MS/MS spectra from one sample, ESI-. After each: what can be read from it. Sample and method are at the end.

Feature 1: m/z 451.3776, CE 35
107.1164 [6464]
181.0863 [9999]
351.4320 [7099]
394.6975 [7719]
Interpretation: Best ion formula, uncertain: C28H51O4-. This scan alone may not settle the call. Some main peaks are unassigned, so the spectrum may be mixed. The spectrum may be mixed. Eluted at 6.7 min.

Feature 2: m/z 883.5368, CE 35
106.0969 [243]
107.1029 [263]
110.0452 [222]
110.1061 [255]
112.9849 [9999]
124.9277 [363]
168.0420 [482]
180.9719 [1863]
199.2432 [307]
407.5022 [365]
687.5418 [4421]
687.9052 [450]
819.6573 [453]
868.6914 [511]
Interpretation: Best ion formula, uncertain: C47H80O13P-. This scan alone may not settle the call. Some main peaks are unassigned, so the spectrum may be mixed. Eluted at 6.5 min.

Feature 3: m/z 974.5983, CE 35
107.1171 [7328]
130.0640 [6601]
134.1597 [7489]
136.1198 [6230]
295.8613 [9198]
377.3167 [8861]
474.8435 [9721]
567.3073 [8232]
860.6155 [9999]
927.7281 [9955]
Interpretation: Best ion formula, uncertain: C48H89NNaO17-. This ion alone may not settle the call. Some main peaks are unassigned, so the spectrum may be mixed. Eluted at 6.4 min.

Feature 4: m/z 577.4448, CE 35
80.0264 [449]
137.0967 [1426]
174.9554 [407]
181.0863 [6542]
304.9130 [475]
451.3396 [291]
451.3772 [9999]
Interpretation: Tentative formulas, best first: C35H61O6- (score 0.66, explains 64%). If right, neutral C35H62O6, [M-H]-. Under C35H61O6-: assigned ions: 451.3772 C28H51O4-, 181.0863 C10H13O3-, 137.0967 C9H13O-. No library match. Eluted at 6.6 min.

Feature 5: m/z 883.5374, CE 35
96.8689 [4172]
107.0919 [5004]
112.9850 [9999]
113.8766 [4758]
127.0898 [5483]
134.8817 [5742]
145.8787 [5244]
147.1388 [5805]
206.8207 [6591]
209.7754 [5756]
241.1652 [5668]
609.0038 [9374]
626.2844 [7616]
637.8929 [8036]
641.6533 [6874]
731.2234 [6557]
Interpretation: Best ion formula, uncertain: C47H80O13P-. This scan alone may not settle the call. Some main peaks are unassigned, so the spectrum may be mixed. Eluted at 6.6 min.

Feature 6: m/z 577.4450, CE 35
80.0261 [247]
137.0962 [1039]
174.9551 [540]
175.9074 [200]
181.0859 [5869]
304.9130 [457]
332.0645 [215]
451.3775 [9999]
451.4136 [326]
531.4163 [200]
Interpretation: Tentative formulas, best first: C35H61O6- (score 0.77, explains 67%). If right, neutral C35H62O6, [M-H]-. Under C35H61O6-: main product ions: 451.3775 C28H51O4-, 181.0859 C10H13O3-, 137.0962 C9H13O-. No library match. Eluted at 6.6 min.

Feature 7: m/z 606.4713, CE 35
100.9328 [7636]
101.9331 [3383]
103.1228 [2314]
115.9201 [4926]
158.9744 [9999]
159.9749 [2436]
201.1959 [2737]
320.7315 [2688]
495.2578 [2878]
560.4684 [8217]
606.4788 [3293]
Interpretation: Mass differences fit CH2O2 to 560.4684. Composition C36H64NO6-; not identified further. This scan alone may not settle the call. Some main peaks are unassigned, so the spectrum may be mixed. Eluted at 6.6 min.

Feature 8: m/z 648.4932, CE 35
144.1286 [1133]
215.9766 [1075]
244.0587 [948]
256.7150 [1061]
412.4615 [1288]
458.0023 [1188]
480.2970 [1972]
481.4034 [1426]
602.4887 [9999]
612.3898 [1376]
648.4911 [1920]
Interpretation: Mass differences fit CH2O2 to 602.4887. Composition C37H66N3O6-; not identified further. Likely class: Prenol lipids. This scan alone may not settle the call. The spectrum may be mixed. Eluted at 6.4 min.

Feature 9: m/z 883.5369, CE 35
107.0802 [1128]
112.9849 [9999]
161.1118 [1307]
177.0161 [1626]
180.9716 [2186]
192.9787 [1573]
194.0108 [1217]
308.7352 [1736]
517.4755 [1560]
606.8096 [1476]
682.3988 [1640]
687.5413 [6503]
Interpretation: Best ion formula, uncertain: C47H80O13P-. This scan alone may not settle the call. Some main peaks are unassigned, so the spectrum may be mixed. Eluted at 6.5 min.

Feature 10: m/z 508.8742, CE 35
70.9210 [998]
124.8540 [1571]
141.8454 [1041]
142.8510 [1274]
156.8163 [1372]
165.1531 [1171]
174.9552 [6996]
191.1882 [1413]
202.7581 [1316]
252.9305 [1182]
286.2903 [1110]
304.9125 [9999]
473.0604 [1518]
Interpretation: Reads as inorganic or metal-containing ion. The spectrum may be mixed. Eluted at 6.6 min.

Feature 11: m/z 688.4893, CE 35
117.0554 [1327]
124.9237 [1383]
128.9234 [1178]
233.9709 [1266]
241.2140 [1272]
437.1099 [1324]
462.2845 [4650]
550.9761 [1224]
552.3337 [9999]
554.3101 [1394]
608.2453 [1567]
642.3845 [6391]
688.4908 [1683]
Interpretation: Composition C37H71NO8P-; not identified further. This scan alone may not settle the call. Some main peaks are unassigned, so the spectrum may be mixed. The spectrum may be mixed. Eluted at 6.6 min.

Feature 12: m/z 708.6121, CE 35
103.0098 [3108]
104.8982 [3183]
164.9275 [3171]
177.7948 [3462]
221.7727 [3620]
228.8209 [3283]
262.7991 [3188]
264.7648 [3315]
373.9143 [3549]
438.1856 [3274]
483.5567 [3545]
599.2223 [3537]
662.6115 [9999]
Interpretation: Best ion formula, uncertain: C43H82NO6-. This scan alone may not settle the call. Some main peaks are unassigned, so the spectrum may be mixed. The spectrum may be mixed. Eluted at 6.6 min.

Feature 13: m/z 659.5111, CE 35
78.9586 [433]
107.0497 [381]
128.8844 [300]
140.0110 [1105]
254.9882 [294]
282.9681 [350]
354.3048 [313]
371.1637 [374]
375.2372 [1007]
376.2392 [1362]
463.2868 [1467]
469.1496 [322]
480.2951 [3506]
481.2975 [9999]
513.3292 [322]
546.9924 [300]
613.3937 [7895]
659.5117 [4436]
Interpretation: Assigned ions: 375.2372 C18H36N2O4P-, 140.0110 C2H7NO4P-. Best ion formula, uncertain: C36H72N2O6P-. Some main peaks are unassigned, so the spectrum may be mixed. The spectrum may be mixed. Eluted at 6.5 min.

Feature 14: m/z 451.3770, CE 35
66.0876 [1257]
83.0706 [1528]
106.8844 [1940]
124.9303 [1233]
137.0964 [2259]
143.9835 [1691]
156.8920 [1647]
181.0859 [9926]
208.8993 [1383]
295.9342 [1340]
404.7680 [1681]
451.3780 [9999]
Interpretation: Best ion formula, uncertain: C28H51O4-. This scan alone may not settle the call. Eluted at 6.6 min.

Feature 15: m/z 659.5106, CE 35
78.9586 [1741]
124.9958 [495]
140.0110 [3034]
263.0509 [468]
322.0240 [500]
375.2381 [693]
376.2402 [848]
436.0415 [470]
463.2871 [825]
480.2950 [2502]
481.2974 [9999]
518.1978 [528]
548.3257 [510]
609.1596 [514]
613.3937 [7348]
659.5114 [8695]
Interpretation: Peaks explained: 375.2381 C18H36N2O4P-, 140.0110 C2H7NO4P-, 78.9586 O3P-. Best ion formula, uncertain: C36H72N2O6P-. Some main peaks are unassigned, so the spectrum may be mixed. The spectrum may be mixed. Eluted at 6.6 min.

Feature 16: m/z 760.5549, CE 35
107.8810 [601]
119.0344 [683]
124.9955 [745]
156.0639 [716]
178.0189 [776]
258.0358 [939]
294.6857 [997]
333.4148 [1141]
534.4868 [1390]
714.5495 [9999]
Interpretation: Mass differences fit CH2O2 to 714.5495. Peaks explained: 714.5495 C40H76NO9-, 534.4868 C34H64NO3-, 119.0344 C4H7O4-. Best ion formula, uncertain: C41H78NO11-. Eluted at 6.5 min.

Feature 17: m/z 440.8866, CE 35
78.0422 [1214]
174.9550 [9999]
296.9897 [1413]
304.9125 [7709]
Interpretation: Reads as inorganic or metal-containing ion. Eluted at 6.6 min.

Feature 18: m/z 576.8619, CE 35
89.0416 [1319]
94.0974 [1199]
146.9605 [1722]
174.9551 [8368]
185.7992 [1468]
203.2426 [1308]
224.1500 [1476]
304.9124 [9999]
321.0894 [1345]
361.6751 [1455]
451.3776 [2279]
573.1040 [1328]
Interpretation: Reads as inorganic or metal-containing ion. The spectrum may be mixed. Eluted at 6.6 min.

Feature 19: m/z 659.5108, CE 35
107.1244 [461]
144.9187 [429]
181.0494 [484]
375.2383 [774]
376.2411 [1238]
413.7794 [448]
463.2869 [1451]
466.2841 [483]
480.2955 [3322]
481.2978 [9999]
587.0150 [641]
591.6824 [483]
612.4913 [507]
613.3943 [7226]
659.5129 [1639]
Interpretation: Best ion formula, uncertain: C36H72N2O6P-. Some main peaks are unassigned, so the spectrum may be mixed. The spectrum may be mixed. Eluted at 6.6 min.

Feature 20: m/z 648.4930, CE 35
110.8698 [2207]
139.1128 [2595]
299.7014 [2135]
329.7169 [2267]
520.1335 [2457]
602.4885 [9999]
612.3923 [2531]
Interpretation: Mass differences fit CH2O2 to 602.4885. Composition C37H66N3O6-; not identified further. This scan alone may not settle the call. The spectrum may be mixed. Eluted at 6.5 min.

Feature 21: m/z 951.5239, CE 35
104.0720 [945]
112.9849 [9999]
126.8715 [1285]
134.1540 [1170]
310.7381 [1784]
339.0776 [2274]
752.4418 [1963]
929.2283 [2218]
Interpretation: Tentatively the lipid PI 38:5 (C47H81O13P, [M-H+HCOONa]-). This ion alone may not settle the call. Eluted at 6.5 min.

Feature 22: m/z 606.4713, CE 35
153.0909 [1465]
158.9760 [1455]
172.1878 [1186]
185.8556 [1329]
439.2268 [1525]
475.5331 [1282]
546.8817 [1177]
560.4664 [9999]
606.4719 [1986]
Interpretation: Mass differences fit CH2O2 to 560.4664. Composition C36H64NO6-; not identified further. This scan alone may not settle the call. Eluted at 6.5 min.

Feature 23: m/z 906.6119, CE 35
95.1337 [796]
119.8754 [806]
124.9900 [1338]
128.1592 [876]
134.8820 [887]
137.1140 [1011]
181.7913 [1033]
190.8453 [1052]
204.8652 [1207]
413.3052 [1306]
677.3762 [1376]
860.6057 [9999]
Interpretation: Mass differences fit CH2O2 to 860.6057. Best ion formula, uncertain: C47H88NO15-. This scan alone may not settle the call. Eluted at 6.5 min.

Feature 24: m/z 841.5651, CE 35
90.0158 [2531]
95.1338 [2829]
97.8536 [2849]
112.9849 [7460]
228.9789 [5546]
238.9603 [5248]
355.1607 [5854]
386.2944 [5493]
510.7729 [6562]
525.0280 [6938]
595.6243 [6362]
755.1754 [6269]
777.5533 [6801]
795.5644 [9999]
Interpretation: Best ion formula, uncertain: C43H83N2NaO10P-. This ion alone may not settle the call. Eluted at 6.6 min.

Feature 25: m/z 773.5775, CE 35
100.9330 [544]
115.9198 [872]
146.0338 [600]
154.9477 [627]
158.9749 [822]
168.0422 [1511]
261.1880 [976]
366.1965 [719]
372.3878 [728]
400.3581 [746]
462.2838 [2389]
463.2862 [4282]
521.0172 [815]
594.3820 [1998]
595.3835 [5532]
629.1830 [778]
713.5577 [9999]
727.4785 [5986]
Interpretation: Mass differences fit C2H4O2 to 713.5577. Fragments: 713.5577 C40H78N2O6P-, 400.3581 C27H46NO-, 168.0422 C4H11NO4P-. Lipid SM 36:2;O2 (C41H81N2O6P, [M+HCOO]-); chains and positions are not fixed. The spectrum may be mixed. Eluted at 6.5 min.

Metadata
Source: Homo sapiens
Acquired on: Obitrap ID-X Tribrid
Decomposition stage: Skeletonised
Time: 790 days post-mortem
Method: HILIC, negative ESI, metabolomics
Material: tibial bone
Clinical group: deceased body donor
Dataset: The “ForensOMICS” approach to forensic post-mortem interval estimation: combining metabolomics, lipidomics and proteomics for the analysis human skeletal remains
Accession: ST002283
